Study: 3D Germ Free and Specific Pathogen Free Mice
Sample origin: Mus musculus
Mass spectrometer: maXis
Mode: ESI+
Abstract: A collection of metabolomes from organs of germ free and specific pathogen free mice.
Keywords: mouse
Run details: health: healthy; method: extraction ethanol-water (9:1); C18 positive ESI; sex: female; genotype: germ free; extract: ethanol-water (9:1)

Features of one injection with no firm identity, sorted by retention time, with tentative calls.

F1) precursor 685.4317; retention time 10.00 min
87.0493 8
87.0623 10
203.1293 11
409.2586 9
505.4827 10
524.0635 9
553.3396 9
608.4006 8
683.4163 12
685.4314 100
Best ion formula, uncertain: C42H63NaO4P+. This ion alone may not settle the call.

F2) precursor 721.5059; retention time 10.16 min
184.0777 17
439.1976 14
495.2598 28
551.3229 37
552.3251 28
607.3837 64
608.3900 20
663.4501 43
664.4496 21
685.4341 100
Best ion formula, uncertain: C44H70N2O4P+. This ion alone may not settle the call.

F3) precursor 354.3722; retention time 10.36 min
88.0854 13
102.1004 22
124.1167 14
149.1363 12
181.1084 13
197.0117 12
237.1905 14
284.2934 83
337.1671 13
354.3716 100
Best ion formula, uncertain: C23H48NO+.

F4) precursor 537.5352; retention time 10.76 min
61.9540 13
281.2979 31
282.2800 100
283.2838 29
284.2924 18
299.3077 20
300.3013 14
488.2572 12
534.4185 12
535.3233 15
Best ion formula, uncertain: C34H69N2O2+.

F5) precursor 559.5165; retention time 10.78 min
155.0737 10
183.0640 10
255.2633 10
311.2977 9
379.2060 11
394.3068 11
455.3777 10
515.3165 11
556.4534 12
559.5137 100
Best ion formula, uncertain: C34H68N2NaO2+. This ion alone may not settle the call.

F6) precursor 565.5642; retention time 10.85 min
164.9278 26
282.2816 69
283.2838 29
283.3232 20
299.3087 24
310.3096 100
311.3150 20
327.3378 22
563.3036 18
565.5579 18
Best ion formula, uncertain: C36H73N2O2+. Much of the strong signal is not assigned to this ion.

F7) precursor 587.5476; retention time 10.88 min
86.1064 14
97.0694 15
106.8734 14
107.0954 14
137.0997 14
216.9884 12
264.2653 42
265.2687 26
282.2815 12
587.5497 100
Best ion formula, uncertain: C36H72N2NaO2+. This ion alone may not settle the call.

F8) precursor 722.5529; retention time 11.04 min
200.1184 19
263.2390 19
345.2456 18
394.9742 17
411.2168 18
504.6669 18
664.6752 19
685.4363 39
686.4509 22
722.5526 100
Best ion formula, uncertain: C40H77NNaO8+. This ion alone may not settle the call.

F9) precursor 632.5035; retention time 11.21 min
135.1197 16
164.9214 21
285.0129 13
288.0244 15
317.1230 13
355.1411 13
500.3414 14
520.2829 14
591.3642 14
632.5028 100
Best ion formula, uncertain: C40H67NNaO3+. This ion alone may not settle the call. Much of the strong signal is not assigned to this ion.

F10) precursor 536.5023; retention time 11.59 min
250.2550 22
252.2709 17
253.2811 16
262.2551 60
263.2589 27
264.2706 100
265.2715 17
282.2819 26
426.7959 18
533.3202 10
Best ion formula, uncertain: C34H66NO3+.

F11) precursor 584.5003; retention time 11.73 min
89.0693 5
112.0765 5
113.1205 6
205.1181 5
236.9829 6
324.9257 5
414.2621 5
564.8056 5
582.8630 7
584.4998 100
Ion formula C36H67NNaO3+; adduct and structure open. This ion alone may not settle the call.

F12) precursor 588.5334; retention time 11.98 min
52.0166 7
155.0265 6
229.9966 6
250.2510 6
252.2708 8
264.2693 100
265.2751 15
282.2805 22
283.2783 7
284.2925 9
Likely the lipid Cer 38:4;O2 (C38H69NO3, [M+H]+).
Peak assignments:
  m/z 264.2693 C18H34N+
  m/z 282.2805 C18H36NO+

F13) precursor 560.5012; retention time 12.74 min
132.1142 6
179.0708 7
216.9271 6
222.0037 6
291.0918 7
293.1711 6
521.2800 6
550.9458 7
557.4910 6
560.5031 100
Ion formula C34H67NNaO3+; adduct and structure open. This ion alone may not settle the call.

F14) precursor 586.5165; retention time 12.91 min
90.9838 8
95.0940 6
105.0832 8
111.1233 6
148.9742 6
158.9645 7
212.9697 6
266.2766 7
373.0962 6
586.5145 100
Best ion formula, uncertain: C36H69NNaO3+. This ion alone may not settle the call.

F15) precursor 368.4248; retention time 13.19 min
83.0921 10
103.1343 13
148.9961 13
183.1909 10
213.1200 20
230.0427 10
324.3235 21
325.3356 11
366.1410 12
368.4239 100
Best ion formula, uncertain: C25H54N+.

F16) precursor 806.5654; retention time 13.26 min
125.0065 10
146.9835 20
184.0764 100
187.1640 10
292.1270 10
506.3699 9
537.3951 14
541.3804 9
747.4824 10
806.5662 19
Likely formula C46H80NO8P ([M+H]+, ion C46H81NO8P+). Likely class: Glycerophospholipids.
Peak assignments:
  m/z 146.9835 C4H4O4P+
  m/z 184.0764 C12H10NO+
  m/z 537.3951 C35H53O4+
  m/z 541.3804 C34H54O3P+
  m/z 806.5662 C46H81NO8P+ precursor

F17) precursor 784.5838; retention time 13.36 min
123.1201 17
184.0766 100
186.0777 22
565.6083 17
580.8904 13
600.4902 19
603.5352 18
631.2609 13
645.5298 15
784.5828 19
Likely the lipid PC 36:3 (C44H82NO8P, [M+H]+).
